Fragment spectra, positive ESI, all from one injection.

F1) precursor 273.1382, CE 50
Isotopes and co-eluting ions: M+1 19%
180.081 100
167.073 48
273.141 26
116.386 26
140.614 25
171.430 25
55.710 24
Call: C19H17N2+; most likely C19H16N2 as [M+H]+. No structure assigned. Confidence 0.88. Elutes at 19.5 min.
Candidates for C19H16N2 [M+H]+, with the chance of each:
- 9-(2-pyridin-2-ylethyl)carbazole, c1ccc(CCn2c3ccccc3c3ccccc32)nc1 (0.30)
- 9-(2-pyridin-4-ylethyl)carbazole, c1ccc2c(c1)c1ccccc1n2CCc1ccncc1 (0.18)
- 3-(carbazol-9-ylmethyl)aniline, Nc1cccc(Cn2c3ccccc3c3ccccc32)c1 (0.05)
- none of these (0.47)

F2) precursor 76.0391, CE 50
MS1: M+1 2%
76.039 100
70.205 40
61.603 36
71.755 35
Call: The ion is C2H6NO2+. Possibly formed in the source. Some main peaks are unassigned, so the spectrum may be mixed. Elutes at 19.4 min.

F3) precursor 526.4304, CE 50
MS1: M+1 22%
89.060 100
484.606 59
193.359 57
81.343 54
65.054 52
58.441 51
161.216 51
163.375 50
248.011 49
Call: Best ion formula, uncertain: C27H60NO8+. A better scan would help confirm this. Some main peaks are unassigned, so the spectrum may be mixed. Elutes at 19.5 min.

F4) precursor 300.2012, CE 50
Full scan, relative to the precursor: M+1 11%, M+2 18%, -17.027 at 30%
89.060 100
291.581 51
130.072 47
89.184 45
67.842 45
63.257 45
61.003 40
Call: The ion is C12H30NO7+. Another ion of the same compound would help confirm this. Some main peaks are unassigned, so the spectrum may be mixed. Elutes at 19.5 min.

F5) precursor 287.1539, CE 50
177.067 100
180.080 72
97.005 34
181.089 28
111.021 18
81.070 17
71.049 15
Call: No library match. No confident formula. Low-mass fragments fit 81.070 C6H9+, 71.049 C4H7O+. The spectrum may be mixed. Elutes at 19.4 min.

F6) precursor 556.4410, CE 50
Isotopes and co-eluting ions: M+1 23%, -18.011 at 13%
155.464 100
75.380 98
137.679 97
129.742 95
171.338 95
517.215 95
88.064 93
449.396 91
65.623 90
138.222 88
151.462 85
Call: Best ion formula, uncertain: C28H62NO9+. A better scan would help confirm this. Some main peaks are unassigned, so the spectrum may be mixed. Elutes at 19.4 min.

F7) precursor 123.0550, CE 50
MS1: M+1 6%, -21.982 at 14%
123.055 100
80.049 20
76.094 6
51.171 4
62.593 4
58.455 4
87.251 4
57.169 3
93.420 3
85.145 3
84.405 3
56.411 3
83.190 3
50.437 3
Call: The ion is C6H7N2O+. A better scan would help confirm this. Elutes at 19.5 min.

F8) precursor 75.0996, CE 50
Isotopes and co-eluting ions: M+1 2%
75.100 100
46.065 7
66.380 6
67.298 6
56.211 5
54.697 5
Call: The ion is C4H12N+. What was isolated is the M+1 isotope of that ion. Elutes at 19.4 min.

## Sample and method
Organism: Homo sapiens (uninfected)
Acquired on: Thermo Orbitrap Exploris 240
Treatment: vehicle (DMSO)
Material: red blood cells
Health: uninfected
Time: 12 h
Sample: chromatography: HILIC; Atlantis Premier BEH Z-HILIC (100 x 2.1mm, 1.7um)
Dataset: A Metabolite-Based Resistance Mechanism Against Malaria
